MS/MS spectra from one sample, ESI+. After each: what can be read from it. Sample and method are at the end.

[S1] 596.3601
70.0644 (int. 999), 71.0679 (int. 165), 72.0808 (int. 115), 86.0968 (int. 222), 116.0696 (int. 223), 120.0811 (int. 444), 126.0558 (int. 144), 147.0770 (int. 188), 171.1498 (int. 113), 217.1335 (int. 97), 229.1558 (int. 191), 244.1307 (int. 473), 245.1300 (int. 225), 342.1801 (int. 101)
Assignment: Fragments with one fitting formula: 171.1498 C9H19N2O+, 126.0558 C6H8NO2+, 120.0811 C8H10N+, 86.0968 C5H12N+, 72.0808 C4H10N+. No formula scored well. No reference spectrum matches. RT = 10.6 min

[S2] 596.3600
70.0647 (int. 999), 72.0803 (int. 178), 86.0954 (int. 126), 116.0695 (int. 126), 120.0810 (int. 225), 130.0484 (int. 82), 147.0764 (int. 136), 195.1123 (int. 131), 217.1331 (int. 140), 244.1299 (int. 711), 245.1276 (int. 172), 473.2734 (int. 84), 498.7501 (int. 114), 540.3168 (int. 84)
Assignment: Fragments with one fitting formula: 147.0764 C5H11N2O3+, 120.0810 C8H10N+, 72.0803 C4H10N+, 70.0647 C4H8N+. No formula scored well. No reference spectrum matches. RT = 10.6 min

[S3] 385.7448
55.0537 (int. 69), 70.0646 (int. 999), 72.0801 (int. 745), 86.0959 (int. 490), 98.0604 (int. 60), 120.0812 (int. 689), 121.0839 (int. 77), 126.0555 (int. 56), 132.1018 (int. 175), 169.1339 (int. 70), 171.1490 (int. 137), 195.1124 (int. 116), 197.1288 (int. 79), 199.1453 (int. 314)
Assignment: Fragments with one fitting formula: 169.1339 C9H17N2O+, 126.0555 C6H8NO2+, 120.0812 C8H10N+, 98.0604 C5H8NO+, 86.0959 C5H12N+, 72.0801 C4H10N+, 70.0646 C4H8N+, 55.0537 C4H7+. No formula scored well. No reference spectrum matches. RT = 10.6 min

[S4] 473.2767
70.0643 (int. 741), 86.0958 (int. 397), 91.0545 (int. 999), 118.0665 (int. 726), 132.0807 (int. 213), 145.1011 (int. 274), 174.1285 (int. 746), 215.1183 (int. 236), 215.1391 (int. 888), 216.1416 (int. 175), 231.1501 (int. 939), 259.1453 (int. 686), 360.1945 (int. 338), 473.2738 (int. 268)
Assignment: Tentative composition C25H37N4O5+. (p = 0.71). RT = 10.6 min.
Peaks:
  70.0643: C4H8N+
  86.0958: C5H12N+
  91.0545: C7H7+
  132.0807: C9H10N+
  145.1011: C11H13+
  174.1285: C12H16N+
  215.1183: C13H15N2O+
  215.1391: C10H19N2O3+
  231.1501: C14H19N2O+
  259.1453: C15H19N2O2+
  473.2738: C25H37N4O5+ precursor

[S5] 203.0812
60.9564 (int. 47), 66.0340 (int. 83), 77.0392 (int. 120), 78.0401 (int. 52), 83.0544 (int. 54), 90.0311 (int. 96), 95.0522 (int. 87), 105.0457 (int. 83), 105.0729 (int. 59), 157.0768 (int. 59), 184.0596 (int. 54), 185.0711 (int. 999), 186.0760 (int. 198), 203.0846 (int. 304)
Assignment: Likely Vasicinone, O=c1c2ccccc2nc2n1CCC2O (C11H10N2O2, [M+H]+). Class: Diazanaphthalenes. A better scan would help confirm this. (p = 0.83). RT = 10.6 min.
Candidates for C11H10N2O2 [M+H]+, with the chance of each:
  0.83 Vasicinone, O=c1c2ccccc2nc2n1CCC2O
  0.17 other
Peaks:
  66.0340: C4H4N+ (loss of C7H7NO2)
  77.0392: C6H5+ phenyl
  105.0457: C6H5N2+ (loss of C5H6O2)
  157.0768: C10H9N2+ (loss of CH2O2)
  185.0711: C11H9N2O+ (loss of H2O)

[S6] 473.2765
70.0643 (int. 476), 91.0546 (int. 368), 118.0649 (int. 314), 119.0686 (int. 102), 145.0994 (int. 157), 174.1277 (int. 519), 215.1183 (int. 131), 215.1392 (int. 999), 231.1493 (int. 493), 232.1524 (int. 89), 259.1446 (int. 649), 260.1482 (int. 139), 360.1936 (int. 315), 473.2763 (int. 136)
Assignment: Tentative composition C25H37N4O5+. (p = 0.71). RT = 10.6 min.
Peaks:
  70.0643: C4H8N+
  91.0546: C7H7+
  118.0649: C8H8N+
  174.1277: C12H16N+
  215.1183: C13H15N2O+
  215.1392: C10H19N2O3+
  231.1493: C14H19N2O+
  259.1446: C15H19N2O2+
  473.2763: C25H37N4O5+ precursor

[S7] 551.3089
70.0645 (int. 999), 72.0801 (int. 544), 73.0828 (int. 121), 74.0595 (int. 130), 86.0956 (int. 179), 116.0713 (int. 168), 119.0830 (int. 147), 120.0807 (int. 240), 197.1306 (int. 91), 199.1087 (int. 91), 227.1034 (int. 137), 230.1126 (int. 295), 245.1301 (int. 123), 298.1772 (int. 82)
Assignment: Fragments with one fitting formula: 120.0807 C8H10N+, 116.0713 C5H10NO2+, 74.0595 C3H8NO+, 72.0801 C4H10N+, 70.0645 C4H8N+. No formula scored well. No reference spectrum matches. RT = 10.6 min

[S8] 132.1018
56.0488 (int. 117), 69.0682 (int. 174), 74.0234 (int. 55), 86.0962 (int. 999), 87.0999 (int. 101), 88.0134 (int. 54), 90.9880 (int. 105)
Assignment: Tentatively Isoleucine, CCC(C)C(N)C(=O)O or a related isomer (C6H13NO2, [M+H]+). (p = 0.55). RT = 10.6 min.
Candidates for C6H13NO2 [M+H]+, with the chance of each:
  0.55 Isoleucine, CCC(C)C(N)C(=O)O
  0.45 other
Peaks:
  56.0488: C3H6N+ (loss of C3H8O2)
  74.0234: C2H4NO2+ (loss of C4H10)
  86.0962: C5H12N+ (loss of CH2O2)

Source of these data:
Organism: Pseudomonas aeruginosa
Instrument: timsTOF Pro
Method: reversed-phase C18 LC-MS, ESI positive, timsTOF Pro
Medium: LB medium
Strain: isolate Psae1439
Time: grown to OD600 about 2
Extract: methanol
Material: bacterial cell pellet
Dataset: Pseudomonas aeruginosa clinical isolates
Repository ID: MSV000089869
